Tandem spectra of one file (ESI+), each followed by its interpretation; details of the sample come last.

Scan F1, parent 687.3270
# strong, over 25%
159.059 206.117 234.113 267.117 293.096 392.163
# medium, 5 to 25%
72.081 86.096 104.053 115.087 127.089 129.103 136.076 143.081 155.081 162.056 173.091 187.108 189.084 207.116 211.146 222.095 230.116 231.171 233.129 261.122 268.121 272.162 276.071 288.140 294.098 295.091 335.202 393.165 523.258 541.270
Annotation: By mass alone: 173.091 C7H13N2O3+, 155.081 C7H11N2O2+, 143.081 C6H11N2O2+, 136.076 C8H10NO+, 86.096 C5H12N+, 72.081 C4H10N+. Formula: undetermined. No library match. RT = 201 s

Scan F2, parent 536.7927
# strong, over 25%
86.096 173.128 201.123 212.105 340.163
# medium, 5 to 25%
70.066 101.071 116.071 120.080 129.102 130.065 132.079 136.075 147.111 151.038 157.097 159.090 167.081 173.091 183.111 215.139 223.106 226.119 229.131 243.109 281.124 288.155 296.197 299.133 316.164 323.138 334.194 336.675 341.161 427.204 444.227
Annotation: By mass alone: 173.128 C8H17N2O2+, 173.091 C7H13N2O3+, 157.097 C7H13N2O2+, 130.065 C9H8N+, 116.071 C5H10NO2+, 101.071 C4H9N2O+, 86.096 C5H12N+. Commonly read as 86.096 (leucine or isoleucine immonium), though other structures fit. Formula: undetermined. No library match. RT = 204 s

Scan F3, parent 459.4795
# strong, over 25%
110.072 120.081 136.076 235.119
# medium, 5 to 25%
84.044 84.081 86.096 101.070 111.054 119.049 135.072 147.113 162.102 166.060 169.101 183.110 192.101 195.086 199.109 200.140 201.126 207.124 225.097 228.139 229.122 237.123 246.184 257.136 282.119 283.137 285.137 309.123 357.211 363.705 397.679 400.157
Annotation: By mass alone: 169.101 C13H13+, 162.102 C9H12N3+, 147.113 C6H15N2O2+, 136.076 C8H10NO+, 120.081 C8H10N+, 119.049 C8H7O+, 101.070 C4H9N2O+, 86.096 C5H12N+, 84.044 C4H6NO+. Commonly read as 136.076 (tyrosine immonium), 120.081 (phenylalanine immonium), 86.096 (leucine or isoleucine immonium), though other structures fit. Formula: undetermined. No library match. RT = 206 s

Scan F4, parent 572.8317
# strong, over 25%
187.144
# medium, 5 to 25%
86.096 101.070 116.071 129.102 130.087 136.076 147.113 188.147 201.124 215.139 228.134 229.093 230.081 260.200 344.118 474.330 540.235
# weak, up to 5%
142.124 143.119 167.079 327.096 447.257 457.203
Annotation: By mass alone: 147.113 C6H15N2O2+, 136.076 C8H10NO+, 130.087 C6H12NO2+, 129.102 C6H13N2O+, 116.071 C5H10NO2+, 101.070 C4H9N2O+, 86.096 C5H12N+. Commonly read as 86.096 (leucine or isoleucine immonium), though other structures fit. Formula: undetermined. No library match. RT = 207 s

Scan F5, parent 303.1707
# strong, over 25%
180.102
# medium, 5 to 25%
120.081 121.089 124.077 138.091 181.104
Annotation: Ion formula probably C17H23N2O3+. May be an in-source fragment. (p = 0.53). RT = 211 s.
Fragment ions: m/z 120.081 C8H10N+ (loss of C9H13NO3); m/z 138.091 C8H12NO+ (loss of C9H11NO2); m/z 180.102 C10H14NO2+ (loss of C7H9NO)

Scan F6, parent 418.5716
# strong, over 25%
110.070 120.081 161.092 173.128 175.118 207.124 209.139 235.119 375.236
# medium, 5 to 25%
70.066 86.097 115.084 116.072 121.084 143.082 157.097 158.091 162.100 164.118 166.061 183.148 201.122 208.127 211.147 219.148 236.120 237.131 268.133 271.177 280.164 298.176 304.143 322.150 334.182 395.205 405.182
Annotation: By mass alone: 173.128 C8H17N2O2+, 164.118 C9H14N3+, 161.092 C6H13N2O3+, 157.097 C7H13N2O2+, 120.081 C8H10N+, 86.097 C5H12N+. Commonly read as 120.081 (phenylalanine immonium), 86.097 (leucine or isoleucine immonium), though other structures fit. Formula: undetermined. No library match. RT = 212 s

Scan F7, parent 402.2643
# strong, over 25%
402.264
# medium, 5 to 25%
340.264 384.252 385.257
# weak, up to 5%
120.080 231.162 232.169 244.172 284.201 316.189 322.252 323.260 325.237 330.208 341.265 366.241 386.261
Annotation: Ion C24H36NO4+, likely [M+H]+ of C24H35NO4; structure open. (p = 0.86). RT = 214 s.
Fragment ions: m/z 120.080 C8H10N+; m/z 232.169 C15H22NO+ (loss of C9H14O3); m/z 284.201 C19H26NO+ (loss of C5H10O3); m/z 322.252 C23H32N+ (loss of CH4O4); m/z 325.237 C19H33O4+ (loss of C5H3N); m/z 340.264 C23H34NO+ (loss of CH2O3); m/z 384.252 C24H34NO3+ (loss of H2O); m/z 402.264 precursor

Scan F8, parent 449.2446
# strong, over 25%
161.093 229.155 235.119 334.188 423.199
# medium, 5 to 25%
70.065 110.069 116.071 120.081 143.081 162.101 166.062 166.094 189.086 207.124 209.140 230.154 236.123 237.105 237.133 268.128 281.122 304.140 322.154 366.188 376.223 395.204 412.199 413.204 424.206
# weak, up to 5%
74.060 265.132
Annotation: Reads as magnesium adduct ion (MgC17H37N4O8+). (p = 0.81). RT = 217 s

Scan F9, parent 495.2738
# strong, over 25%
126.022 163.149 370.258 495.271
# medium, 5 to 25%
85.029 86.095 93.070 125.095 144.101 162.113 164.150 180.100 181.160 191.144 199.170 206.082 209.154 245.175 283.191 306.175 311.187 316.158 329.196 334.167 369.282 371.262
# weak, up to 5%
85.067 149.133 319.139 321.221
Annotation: Ion C22H43N2O8S+, likely [M+H]+ of C22H42N2O8S; structure open. (p = 0.86). RT = 233 s.
Fragment ions: m/z 85.029 C4H5O2+; m/z 86.095 C5H12N+; m/z 93.070 C7H9+; m/z 125.095 C8H13O+; m/z 126.022 C2H8NO3S+; m/z 149.133 C11H17+; m/z 162.113 C7H16NO3+; m/z 163.149 C12H19+; m/z 191.144 C13H19O+; m/z 199.170 C12H23O2+; m/z 206.082 C11H12NO3+; m/z 209.154 C13H21O2+; m/z 245.175 C13H25O4+; m/z 316.158 C15H26NO4S+ (loss of C7H17NO4); m/z 319.139 C14H23O8+ (loss of C8H20N2S); m/z 321.221 C15H33N2O3S+ (loss of C7H10O5); m/z 329.196 C17H29O6+ (loss of C5H14N2O2S); m/z 334.167 C15H28NO5S+ (loss of C7H15NO3); m/z 370.258 C20H36NO5+ (loss of C2H7NO3S); m/z 495.271 precursor
Ranked candidates for C22H42N2O8S [M+H]+: C[N+](C)(C)CC(CC(=O)[O-])OC(=O)CCCCCCCCCCCC(=O)NCCS(=O)(=O)O (in silico) 21%; not listed 79%

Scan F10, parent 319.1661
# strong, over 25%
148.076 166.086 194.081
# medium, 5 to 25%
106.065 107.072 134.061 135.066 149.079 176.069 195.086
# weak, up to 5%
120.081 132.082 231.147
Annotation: Ion C17H23N2O4+, likely [M+H]+ of C17H22N2O4; structure open. (p = 0.88). RT = 234 s.
Fragment ions: m/z 106.065 C7H8N+; m/z 120.081 C8H10N+ (loss of C9H13NO4); m/z 134.061 C8H8NO+ (loss of C9H15NO3); m/z 148.076 C9H10NO+ (loss of C8H13NO3); m/z 166.086 C9H12NO2+ (loss of C8H11NO2); m/z 194.081 C10H12NO3+ (loss of C7H11NO)

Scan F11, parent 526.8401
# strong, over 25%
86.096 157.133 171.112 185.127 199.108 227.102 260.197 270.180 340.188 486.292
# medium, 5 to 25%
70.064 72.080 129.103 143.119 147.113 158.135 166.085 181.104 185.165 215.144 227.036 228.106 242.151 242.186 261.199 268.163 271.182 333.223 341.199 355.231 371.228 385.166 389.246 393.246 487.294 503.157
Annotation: By mass alone: 157.133 C8H17N2O+, 86.096 C5H12N+, 72.080 C4H10N+. Commonly read as 86.096 (leucine or isoleucine immonium), though other structures fit. Formula: undetermined. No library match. RT = 237 s

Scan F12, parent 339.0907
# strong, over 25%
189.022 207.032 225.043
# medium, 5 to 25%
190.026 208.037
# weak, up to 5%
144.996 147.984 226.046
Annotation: Likely siloxane background ion. (p = 0.95). RT = 242 s

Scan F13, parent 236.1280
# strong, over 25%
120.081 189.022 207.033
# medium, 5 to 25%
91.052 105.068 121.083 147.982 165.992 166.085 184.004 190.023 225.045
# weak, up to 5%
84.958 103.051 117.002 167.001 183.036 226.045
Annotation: Ion formula probably C13H18NO3+. The call may need more than this one scan. Some main peaks are unassigned, so the spectrum may be mixed. RT = 242 s

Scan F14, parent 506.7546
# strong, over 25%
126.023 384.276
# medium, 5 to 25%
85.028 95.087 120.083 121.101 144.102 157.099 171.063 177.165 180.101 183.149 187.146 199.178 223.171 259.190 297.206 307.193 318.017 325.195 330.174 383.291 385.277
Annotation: By mass alone: 121.101 C9H13+, 85.028 C4H5O2+. Formula: undetermined. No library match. RT = 248 s

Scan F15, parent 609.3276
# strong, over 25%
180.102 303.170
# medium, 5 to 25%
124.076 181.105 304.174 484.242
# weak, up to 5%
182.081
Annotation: Ion C33H45N4O7+, likely [M+H]+ of C33H44N4O7; structure open. Class: Tetrapyrroles and derivatives. (p = 0.87). RT = 271 s.
Fragment ions: m/z 124.076 C7H10NO+; m/z 180.102 C10H14NO2+; m/z 182.081 C9H12NO3+; m/z 303.170 C17H23N2O3+; m/z 484.242 C26H34N3O6+ (loss of C7H11NO)
Ranked candidates for C33H44N4O7 [M+H]+: CCC1=C(C)C(Cc2[nH]c(Cc3[nH]c(CC4NC(=O)C(C)=C4CCO)c(C)c3CCC(=O)O)c(CCC(=O)O)c2C)NC1=O 30%; CC=C1C(=O)NC(Cc2[nH]c(Cc3[nH]c(=CC4NC(=O)C(C)C4CC)c(=CO)c3CCC(=O)O)c(CCC(=O)O)c2C)C1C 4%; CCC1C(=O)NC(Cc2[nH]c(Cc3[nH]c(C=C4NC(=O)C(C)C4CC)c(C)c3CCC(=O)O)c(CCC(=O)O)c2C)C1=CO 4%; not listed 62%

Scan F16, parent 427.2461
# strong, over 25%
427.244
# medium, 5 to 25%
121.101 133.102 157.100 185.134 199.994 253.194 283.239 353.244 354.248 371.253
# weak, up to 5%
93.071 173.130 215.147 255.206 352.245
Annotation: Ion formula probably C24H36NaO5+. This scan alone may not settle the call. (p = 0.80). RT = 277 s.
Fragment ions: m/z 121.101 C9H13+; m/z 133.102 C10H13+; m/z 157.100 C12H13+; m/z 253.194 C19H25+ (loss of C5H11NaO5); m/z 353.244 C22H34NaO2+ (loss of C2H2O3); m/z 427.244 precursor

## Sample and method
Species: Acinonyx jubatus
Mass spectrometer: maXis
Method: C18 positive ESI maXis
Time: Day 9
Material: feces
Health: healthy
Treatment: diet change to new meat diet
Dataset: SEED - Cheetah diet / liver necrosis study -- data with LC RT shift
